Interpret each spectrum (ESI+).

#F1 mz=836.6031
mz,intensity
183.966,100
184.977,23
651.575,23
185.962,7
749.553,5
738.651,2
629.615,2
Best ion formula, uncertain: C48H85NO8P+. What was isolated is the M+2 isotope of that ion. Observed at 3224 s.

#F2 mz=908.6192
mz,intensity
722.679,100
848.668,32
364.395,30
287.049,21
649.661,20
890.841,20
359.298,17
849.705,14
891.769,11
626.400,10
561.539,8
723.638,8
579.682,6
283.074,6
Best ion formula, uncertain: C47H91NO13P+. Observed at 3207 s.

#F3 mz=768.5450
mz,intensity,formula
146.982,100,C2H5NaO4P+
585.486,66,
184.074,62,
563.504,47,C36H67O4+
709.478,17,C38H71NaO8P+ (C3H9N lost)
586.490,14,
564.507,11,
768.554,6,precursor
627.527,5,
710.482,4,
185.077,3,
670.477,3,
453.238,3,
95.085,3,
Best ion formula, uncertain: C41H80NNaO8P+. Confidence 0.74. Observed at 3230 s.

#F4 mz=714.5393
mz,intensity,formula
655.468,100,C35H69NaO7P+ (C3H9N lost)
509.493,36,C33H65O3+
714.541,29,precursor
146.982,18,C2H5NaO4P+
531.475,10,C33H64NaO3+ (C5H14NO4P lost)
184.074,5,
Probably PC O-30:0, C38H78NO7P, as [M+Na]+. Confidence 0.89. Observed at 3244 s.

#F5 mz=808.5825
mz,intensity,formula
183.965,100,C2H3NO7P+
748.556,38,
749.541,13,
624.581,6,
747.592,4,
625.555,4,C42H73O3+ (C4H10NO5P lost)
Best ion formula, uncertain: C46H83NO8P+. Confidence 0.51. Observed at 3241 s.

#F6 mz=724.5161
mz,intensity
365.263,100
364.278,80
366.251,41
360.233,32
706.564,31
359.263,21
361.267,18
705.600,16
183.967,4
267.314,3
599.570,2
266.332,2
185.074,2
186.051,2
Best ion formula, uncertain: C41H73NO7P+. What was isolated is the M+2 isotope of that ion. Observed at 3200 s.

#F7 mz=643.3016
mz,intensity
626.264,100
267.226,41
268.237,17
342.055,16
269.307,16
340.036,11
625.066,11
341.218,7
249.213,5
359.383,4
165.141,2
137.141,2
Unknown. Observed at 3188 s.

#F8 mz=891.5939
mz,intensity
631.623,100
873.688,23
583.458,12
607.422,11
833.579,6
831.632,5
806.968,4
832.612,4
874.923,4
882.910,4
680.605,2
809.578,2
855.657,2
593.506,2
Best ion formula, uncertain: C47H88O13P+. Another ion of the same compound would help confirm this. Observed at 3212 s.

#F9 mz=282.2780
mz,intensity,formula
282.279,100,precursor
247.242,36,C18H31+ (H2O + NH3 lost)
265.253,33,C18H33O+ (NH3 lost)
97.101,13,C7H13+ (C11H23NO lost)
135.117,12,C10H15+ (C8H21NO lost)
149.133,11,C11H17+ (C7H19NO lost)
111.117,10,C8H15+ (C10H21NO lost)
114.091,10,C6H12NO+ (C12H24 lost)
128.107,9,C7H14NO+ (C11H22 lost)
109.101,8,C8H13+ (C10H23NO lost)
95.085,7,C7H11+ (C11H25NO lost)
163.148,7,
121.101,7,C9H13+ (C9H23NO lost)
100.076,6,C5H10NO+ (C13H26 lost)
Tentatively the lipid FA 18:1 amide (C18H35NO, [M+H]+). Confidence 0.61. Observed at 3204 s.

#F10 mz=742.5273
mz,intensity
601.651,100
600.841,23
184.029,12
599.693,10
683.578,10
Ion formula C41H75NO8P+; adduct and structure open. What was isolated is the M+2 isotope of that ion. Observed at 3221 s.

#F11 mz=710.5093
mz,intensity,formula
350.234,100,C20H32NO4+
361.276,36,C26H35N+•
692.563,14,
586.535,12,
585.536,6,
364.240,4,
252.225,3,
Ion formula C40H73NO7P+; adduct and structure open. A better scan would help confirm this. Confidence 0.97. Observed at 3233 s.

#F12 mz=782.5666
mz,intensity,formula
184.039,100,C11H6NO2+
722.609,48,
723.582,17,
598.592,7,C41H76NO+ (C3H5O7P lost)
721.700,5,
599.598,3,
Probably PC 36:4, C44H80NO8P, as [M+H]+. A better scan would help confirm this. Confidence 0.78. Observed at 3198 s.

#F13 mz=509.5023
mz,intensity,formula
282.279,100,C18H36NO+
254.248,98,C16H32NO+
271.275,51,C16H35N2O+
299.306,49,C18H39N2O+
281.296,28,C18H37N2+
253.264,27,C16H33N2+
509.505,6,precursor
Likely N-[2-(tetradecanoylamino)ethyl]hexadecanamide, CCCCCCCCCCCCCCCC(=O)NCCNC(=O)CCCCCCCCCCCCC or a close isomer (C32H64N2O2, [M+H]+). Likely class: Fatty Acyls. Confidence 0.79. Observed at 3252 s.
Candidates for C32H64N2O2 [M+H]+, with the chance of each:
N-[2-(tetradecanoylamino)ethyl]hexadecanamide, CCCCCCCCCCCCCCCC(=O)NCCNC(=O)CCCCCCCCCCCCC, p=79%
other, p=21%

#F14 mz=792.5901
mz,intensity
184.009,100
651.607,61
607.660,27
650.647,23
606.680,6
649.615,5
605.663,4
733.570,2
Best ion formula, uncertain: C46H83NO7P+. A better scan would help confirm this. Some main peaks are unassigned, so the spectrum may be mixed. Observed at 3195 s.

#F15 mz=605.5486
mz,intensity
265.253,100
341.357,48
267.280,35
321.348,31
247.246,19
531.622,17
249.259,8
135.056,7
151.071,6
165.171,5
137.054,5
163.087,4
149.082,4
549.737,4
Best ion formula, uncertain: C39H73O4+. Observed at 3219 s.

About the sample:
Species: Homo sapiens
MS platform: LTQ Orbitrap Velos
Study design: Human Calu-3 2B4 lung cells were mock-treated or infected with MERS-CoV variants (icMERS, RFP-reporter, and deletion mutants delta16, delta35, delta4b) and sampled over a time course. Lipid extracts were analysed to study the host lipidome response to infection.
Material: Calu-3 2B4 cells
Treatment: MERS-CoV delta35 mutant infection
Time: 12 hours
Method: lipidomics, positive mode
Study: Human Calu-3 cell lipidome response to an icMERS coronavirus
